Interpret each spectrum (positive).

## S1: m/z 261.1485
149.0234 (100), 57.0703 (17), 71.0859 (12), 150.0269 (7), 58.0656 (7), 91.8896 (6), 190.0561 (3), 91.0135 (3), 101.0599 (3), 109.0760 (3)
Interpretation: Tentatively MEHP, CCCCC(CC)COC(=O)c1ccccc1C(=O)O (C16H22O4, [M+H-H2O]+). Eluted at 7.5 min.
Candidates for C16H22O4 [M+H-H2O]+, with the chance of each: MEHP, CCCCC(CC)COC(=O)c1ccccc1C(=O)O: 64% | Octyl hydrogen phthalate, CCCCCCCCOC(=O)c1ccccc1C(=O)O: 9% | not listed: 27%
Fragment ions: 57.0703: C4H9+ | 71.0859: C5H11+ (C11H10O3 lost) | 149.0234: C8H5O3+ (C8H16 lost)

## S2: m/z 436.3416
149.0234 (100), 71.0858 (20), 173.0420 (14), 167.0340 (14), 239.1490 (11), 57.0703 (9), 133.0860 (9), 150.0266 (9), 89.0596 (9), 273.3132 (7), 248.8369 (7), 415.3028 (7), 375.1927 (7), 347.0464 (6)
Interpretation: Ion formula probably C26H46NO4+. Likely class: Benzene and substituted derivatives. Eluted at 7.5 min.
Candidates for C26H42O4 [M+NH4]+, with the chance of each: Diisononyl phthalate, CC(C)CCCCCCOC(=O)c1ccccc1C(=O)OCCCCCCC(C)C: 30% | not listed: 70%
Fragment ions: 57.0703: C4H9+ | 71.0858: C5H11+ | 149.0234: C8H5O3+ | 167.0340: C8H7O4+

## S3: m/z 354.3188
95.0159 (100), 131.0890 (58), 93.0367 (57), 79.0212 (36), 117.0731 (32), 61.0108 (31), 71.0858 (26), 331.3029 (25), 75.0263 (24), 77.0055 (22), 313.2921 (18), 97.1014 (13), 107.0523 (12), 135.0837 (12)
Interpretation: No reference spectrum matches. Formula: undetermined. Low-mass fragments fit 97.1014 C7H13+, 71.0858 C5H11+. Eluted at 7.5 min.

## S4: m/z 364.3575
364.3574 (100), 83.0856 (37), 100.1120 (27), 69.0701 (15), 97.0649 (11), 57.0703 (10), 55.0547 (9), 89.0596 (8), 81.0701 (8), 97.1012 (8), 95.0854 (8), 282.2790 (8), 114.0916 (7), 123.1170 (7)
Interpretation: Ion C24H46NO+, likely [M+H]+ of C24H45NO; structure open. Eluted at 7.5 min.
Fragment ions: 55.0547: C4H7+ | 57.0703: C4H9+ | 69.0701: C5H9+ | 81.0701: C6H9+ | 83.0856: C6H11+ | 95.0854: C7H11+ | 97.0649: C6H9O+ | 97.1012: C7H13+ | 100.1120: C6H14N+ | 114.0916: C6H12NO+ | 123.1170: C9H15+ | 282.2790: C18H36NO+ (C6H10 lost) | 364.3574: C24H46NO+ (precursor)

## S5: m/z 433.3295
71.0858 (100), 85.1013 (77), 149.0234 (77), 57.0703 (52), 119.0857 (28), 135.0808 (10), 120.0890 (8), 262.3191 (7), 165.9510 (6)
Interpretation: Ion C27H45O4+, likely [M+H]+ of C27H44O4; structure open. Likely class: Benzene and substituted derivatives. Eluted at 7.7 min.
Candidates for C27H44O4 [M+H]+, with the chance of each: CC(C)CCCCCCCOC(=O)c1ccccc1C(=O)OCCCCCCC(C)C: 14% | 2-O-decyl 1-O-nonyl benzene-1,2-dicarboxylate, CCCCCCCCCCOC(=O)c1ccccc1C(=O)OCCCCCCCCC: 9% | not listed: 77%
Fragment ions: 57.0703: C4H9+ | 71.0858: C5H11+ | 85.1013: C6H13+ | 119.0857: C9H11+ | 135.0808: C9H11O+ | 149.0234: C8H5O3+

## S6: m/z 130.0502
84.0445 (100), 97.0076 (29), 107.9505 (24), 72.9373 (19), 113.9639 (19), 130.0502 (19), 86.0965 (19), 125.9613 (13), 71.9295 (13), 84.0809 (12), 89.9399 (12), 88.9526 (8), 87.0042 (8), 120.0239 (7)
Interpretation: Ion C5H8NO3+, likely [M+H]+ of C5H7NO3; structure open. Much of the strong signal is not assigned to this ion. Eluted at 9.3 min.

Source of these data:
Acquired on: Q Exactive
Run type: blank
Data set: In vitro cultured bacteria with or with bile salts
